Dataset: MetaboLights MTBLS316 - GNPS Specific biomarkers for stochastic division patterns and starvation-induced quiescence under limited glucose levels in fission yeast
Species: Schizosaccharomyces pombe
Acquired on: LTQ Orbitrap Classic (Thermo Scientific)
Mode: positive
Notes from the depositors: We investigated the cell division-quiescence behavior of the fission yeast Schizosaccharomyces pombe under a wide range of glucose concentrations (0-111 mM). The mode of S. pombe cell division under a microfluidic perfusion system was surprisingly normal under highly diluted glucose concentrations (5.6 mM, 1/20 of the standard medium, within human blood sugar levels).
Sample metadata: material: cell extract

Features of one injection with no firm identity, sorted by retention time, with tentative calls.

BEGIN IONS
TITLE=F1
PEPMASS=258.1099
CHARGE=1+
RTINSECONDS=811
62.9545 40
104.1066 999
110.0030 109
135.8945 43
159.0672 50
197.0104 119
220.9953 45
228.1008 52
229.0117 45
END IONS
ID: Tentative composition C8H21NO6P+. Class: Glycerophospholipids.

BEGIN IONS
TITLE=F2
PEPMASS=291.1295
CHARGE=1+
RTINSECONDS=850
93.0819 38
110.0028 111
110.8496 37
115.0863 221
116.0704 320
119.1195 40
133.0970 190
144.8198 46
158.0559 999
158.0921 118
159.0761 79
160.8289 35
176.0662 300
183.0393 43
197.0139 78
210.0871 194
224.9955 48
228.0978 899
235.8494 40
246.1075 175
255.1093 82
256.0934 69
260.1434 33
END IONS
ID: Mass differences fit CH3NO to 246.1075. Main product ions: 228.0978 C9H14N3O4+, 158.0559 C5H8N3O3+. [M+H]+ of C10H18N4O6, probably Argininosuccinic acid, N=C(NCCCC(N)C(=O)O)NC(CC(=O)O)C(=O)O. Class: Carboxylic acids and derivatives.
Structure candidates for C10H18N4O6 [M+H]+, most likely first: 72% Argininosuccinic acid, N=C(NCCCC(N)C(=O)O)NC(CC(=O)O)C(=O)O | 28% not listed

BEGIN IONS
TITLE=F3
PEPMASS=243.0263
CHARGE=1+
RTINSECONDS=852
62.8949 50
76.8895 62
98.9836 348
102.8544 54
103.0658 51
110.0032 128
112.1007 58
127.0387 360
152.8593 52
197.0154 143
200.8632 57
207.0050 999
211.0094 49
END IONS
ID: Mass differences fit 2 H2O to 207.0050. Ranked ion formulas (unconfirmed): C6H12O8P+ (50% of fragment height). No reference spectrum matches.

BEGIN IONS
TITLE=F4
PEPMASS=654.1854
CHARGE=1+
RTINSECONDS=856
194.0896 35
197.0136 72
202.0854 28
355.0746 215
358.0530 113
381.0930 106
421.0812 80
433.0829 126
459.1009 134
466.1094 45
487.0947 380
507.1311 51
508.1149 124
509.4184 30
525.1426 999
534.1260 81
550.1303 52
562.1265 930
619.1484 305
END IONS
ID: Mass differences fit H2O + NH3 to 619.1484, C5H7NO3 to 525.1426. Formula: undetermined. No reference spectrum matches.

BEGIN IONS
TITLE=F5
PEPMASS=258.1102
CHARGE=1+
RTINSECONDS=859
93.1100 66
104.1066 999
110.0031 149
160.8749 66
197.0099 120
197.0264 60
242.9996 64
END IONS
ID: Tentative composition C8H21NO6P+. Class: Glycerophospholipids.

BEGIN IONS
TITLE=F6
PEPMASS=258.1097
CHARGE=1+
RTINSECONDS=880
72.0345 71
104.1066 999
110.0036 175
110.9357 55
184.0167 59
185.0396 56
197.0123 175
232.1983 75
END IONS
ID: Tentative composition C8H21NO6P+. Class: Glycerophospholipids.

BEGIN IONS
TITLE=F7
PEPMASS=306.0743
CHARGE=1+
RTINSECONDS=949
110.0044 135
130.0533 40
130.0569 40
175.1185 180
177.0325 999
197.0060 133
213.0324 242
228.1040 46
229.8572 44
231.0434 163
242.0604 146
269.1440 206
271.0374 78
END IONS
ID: Mass differences fit C2H5NO2 to 231.0434, C5H7NO3 to 177.0325. Ranked ion formulas (unconfirmed): C18H12NO4+ (51% of fragment height). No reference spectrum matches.

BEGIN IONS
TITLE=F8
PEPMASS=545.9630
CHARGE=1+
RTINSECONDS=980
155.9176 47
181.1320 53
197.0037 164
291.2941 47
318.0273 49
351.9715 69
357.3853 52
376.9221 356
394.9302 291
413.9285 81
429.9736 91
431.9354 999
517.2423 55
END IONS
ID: Likely inorganic or metal-containing ion.

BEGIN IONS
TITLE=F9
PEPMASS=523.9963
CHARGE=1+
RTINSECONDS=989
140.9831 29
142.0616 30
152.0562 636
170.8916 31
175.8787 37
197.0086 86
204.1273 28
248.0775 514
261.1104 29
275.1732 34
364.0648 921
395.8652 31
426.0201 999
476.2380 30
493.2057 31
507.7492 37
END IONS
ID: Mass differences fit H3PO4 to 426.0201. Fragments: 426.0201 C10H14N5O10P2+, 152.0562 C5H6N5O+. Ion C10H17N5O14P3+, likely [M+H]+ of C10H16N5O14P3; structure open.
Structure candidates for C10H16N5O14P3 [M+H]+, most likely first: 30% Guanosine triphosphate, Nc1nc2c(ncn2C2OC(COP(=O)(O)OP(=O)(O)OP(=O)(O)O)C(O)C2O)c(=O)[nH]1 | 21% Nc1nc2c(c(=O)[nH]1)NC1N2C2OC(COP(=O)(O)OP(=O)(O)OP(=O)(O)O)C1(O)C2O | 9% Nc1ncnc2c1N1OC1N2C1OC(COP(=O)(O)OP(=O)(O)OP(=O)(O)O)C(O)C1O | 8% 8-hydroxy-ATP, Nc1ncnc2c1nc(O)n2C1OC(COP(=O)(O)OP(=O)(O)OP(=O)(O)O)C(O)C1O | 5% NC1=NC2ON2c2c1ncn2C1OC(COP(=O)(O)OP(=O)(O)OP(=O)(O)O)C(O)C1O | 27% not listed

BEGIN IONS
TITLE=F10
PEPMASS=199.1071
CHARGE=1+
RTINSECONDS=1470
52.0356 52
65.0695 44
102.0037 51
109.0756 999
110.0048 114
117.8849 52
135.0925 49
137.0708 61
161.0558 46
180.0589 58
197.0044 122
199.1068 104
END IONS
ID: Ion C9H15N2O3+, likely [M+H]+ of C9H14N2O3; structure open. A better scan would help confirm this.

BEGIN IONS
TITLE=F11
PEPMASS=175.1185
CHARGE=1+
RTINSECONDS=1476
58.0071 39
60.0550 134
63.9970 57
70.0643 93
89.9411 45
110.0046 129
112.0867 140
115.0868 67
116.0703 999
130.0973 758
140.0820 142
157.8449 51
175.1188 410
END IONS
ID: Mass differences fit H2O + NH3 to 140.0820, CH3NO to 130.0973. Assigned ions: 140.0820 C6H10N3O+, 130.0973 C5H12N3O+, 116.0703 C5H10NO2+. [M+H]+ of C6H14N4O2; a weak lead is Arginine, NC(N)=NCCCC(N)C(=O)O or something close to it. Class: Carboxylic acids and derivatives.
Structure candidates for C6H14N4O2 [M+H]+, most likely first: 29% Arginine, NC(N)=NCCCC(N)C(=O)O | 4% [1-amino-4-(diaminomethylideneamino)butyl] formate, NC(N)=NCCCC(N)OC=O | 3% 3-amino-5-(diaminomethylideneamino)pentanoic acid, N=C(N)NCCC(N)CC(=O)O | 64% not listed

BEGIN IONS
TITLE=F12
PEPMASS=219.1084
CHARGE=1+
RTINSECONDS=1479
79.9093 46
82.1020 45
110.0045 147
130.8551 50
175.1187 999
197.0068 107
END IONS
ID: Mass differences fit CO2 to 175.1187. Tentative composition C7H15N4O4+. Class: Carboxylic acids and derivatives.
